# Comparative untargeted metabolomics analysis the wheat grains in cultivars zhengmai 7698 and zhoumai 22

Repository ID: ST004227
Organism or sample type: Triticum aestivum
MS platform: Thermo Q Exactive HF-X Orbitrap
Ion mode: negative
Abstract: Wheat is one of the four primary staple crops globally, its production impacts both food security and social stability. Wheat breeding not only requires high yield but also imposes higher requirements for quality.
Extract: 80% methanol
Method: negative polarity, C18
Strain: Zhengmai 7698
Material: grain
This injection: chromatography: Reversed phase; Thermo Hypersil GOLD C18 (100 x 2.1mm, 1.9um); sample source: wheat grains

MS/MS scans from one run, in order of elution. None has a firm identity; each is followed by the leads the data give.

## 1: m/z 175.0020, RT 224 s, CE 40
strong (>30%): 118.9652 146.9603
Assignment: Reads as inorganic or metal-containing ion. Estimated probability 0.80. The spectrum may be mixed.

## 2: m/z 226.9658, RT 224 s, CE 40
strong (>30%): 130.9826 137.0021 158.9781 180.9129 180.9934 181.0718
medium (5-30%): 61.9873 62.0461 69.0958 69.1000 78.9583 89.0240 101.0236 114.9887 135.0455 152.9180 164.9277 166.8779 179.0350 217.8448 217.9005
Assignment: Reads as inorganic or metal-containing ion. This scan alone may not settle the call. Estimated probability 0.78. The spectrum may be mixed.

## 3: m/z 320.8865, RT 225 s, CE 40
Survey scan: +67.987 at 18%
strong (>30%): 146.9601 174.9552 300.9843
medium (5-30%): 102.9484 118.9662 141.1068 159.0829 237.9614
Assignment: Reads as inorganic or metal-containing ion. Estimated probability 0.80.

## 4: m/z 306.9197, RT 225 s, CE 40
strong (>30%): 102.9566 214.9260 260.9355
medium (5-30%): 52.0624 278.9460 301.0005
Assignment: Reads as inorganic or metal-containing ion. Estimated probability 0.80. The spectrum may be mixed.

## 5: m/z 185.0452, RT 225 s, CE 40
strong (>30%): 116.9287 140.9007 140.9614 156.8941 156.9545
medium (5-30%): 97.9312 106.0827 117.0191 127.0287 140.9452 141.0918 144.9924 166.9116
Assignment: No confident match or formula. The spectrum may be mixed.

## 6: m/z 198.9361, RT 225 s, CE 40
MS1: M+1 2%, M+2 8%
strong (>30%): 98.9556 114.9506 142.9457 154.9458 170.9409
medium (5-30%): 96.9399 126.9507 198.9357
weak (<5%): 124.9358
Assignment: Reads as inorganic or metal-containing ion. Estimated probability 0.80.

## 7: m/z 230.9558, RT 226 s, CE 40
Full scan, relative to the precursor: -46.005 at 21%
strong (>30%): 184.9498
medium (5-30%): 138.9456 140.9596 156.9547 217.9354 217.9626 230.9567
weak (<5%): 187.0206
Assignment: Reads as inorganic or metal-containing ion. Estimated probability 0.80.

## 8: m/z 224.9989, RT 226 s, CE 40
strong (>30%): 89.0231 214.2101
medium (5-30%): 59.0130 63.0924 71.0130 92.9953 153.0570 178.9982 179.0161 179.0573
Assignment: Unassigned. The spectrum may be mixed.

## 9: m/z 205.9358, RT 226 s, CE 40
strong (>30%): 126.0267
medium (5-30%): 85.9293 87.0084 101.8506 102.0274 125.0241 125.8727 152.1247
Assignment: Reads as inorganic or metal-containing ion. This scan alone may not settle the call. Estimated probability 0.78. The spectrum may be mixed.

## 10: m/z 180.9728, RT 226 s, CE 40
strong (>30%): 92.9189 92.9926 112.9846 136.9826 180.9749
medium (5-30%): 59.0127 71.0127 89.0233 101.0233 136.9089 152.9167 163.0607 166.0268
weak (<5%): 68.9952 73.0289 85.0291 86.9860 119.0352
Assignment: Reads as inorganic or metal-containing ion. Estimated probability 0.80. The spectrum may be mixed.

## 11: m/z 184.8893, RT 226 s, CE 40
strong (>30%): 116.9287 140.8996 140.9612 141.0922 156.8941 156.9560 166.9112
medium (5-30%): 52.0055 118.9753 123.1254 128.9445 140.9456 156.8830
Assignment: Reads as inorganic or metal-containing ion. Estimated probability 0.80. The spectrum may be mixed.

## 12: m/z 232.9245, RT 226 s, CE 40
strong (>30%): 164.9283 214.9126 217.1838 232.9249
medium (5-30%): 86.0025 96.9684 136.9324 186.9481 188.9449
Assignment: Reads as inorganic or metal-containing ion. Estimated probability 0.80. The spectrum may be mixed.

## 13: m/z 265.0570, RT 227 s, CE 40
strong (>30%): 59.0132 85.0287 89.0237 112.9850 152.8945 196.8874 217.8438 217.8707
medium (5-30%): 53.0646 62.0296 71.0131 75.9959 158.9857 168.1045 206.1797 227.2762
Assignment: Neutral losses: C6H8O6 to 89.0237. The spectrum may be mixed.

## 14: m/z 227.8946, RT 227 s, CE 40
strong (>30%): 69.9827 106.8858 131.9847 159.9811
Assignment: Ion formula probably C6H2Cl4N-. Much of the strong signal is not assigned to this ion. The spectrum may be mixed.

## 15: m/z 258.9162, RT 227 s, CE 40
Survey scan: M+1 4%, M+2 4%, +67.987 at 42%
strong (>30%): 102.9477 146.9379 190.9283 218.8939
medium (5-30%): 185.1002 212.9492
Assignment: Reads as inorganic or metal-containing ion. Estimated probability 0.80.

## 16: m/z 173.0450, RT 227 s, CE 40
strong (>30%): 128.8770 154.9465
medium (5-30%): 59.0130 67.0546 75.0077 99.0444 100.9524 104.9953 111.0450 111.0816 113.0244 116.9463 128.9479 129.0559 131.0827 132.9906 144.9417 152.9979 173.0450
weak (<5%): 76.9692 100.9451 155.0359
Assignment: Ion formula probably C7H9O5-. Much of the strong signal is not assigned to this ion. The spectrum may be mixed.

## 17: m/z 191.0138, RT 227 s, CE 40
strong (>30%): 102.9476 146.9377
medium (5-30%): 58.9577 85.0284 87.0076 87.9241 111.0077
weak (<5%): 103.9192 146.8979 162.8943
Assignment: No annotation. The spectrum may be mixed.

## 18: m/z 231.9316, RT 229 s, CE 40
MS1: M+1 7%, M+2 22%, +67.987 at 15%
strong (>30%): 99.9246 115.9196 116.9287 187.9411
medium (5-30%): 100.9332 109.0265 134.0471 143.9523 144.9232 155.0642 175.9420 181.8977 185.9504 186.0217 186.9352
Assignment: Reads as inorganic or metal-containing ion. Estimated probability 0.80.

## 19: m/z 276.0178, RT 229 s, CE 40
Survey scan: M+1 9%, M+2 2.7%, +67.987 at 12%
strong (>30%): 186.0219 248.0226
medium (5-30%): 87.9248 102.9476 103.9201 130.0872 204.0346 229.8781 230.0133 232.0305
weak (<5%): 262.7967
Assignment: Candidate ion formulas, none certain: C9H10NO7S-, score 0.43.

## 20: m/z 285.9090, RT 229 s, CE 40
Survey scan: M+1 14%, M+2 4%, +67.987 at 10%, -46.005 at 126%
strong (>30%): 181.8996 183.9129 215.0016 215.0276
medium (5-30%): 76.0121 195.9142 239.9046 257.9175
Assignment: Reads as inorganic or metal-containing ion. This scan alone may not settle the call. Estimated probability 0.78.

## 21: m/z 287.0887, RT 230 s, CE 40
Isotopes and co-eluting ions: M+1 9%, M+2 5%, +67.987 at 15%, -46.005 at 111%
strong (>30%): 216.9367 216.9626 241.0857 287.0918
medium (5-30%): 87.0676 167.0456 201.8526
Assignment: Ion formula probably C11H15N2O7-. This scan alone may not settle the call. Much of the strong signal is not assigned to this ion.

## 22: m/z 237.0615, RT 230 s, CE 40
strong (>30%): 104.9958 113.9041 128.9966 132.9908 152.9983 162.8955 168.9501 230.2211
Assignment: Ion formula probably C8H13O8-. Much of the strong signal is not assigned to this ion. The spectrum may be mixed.
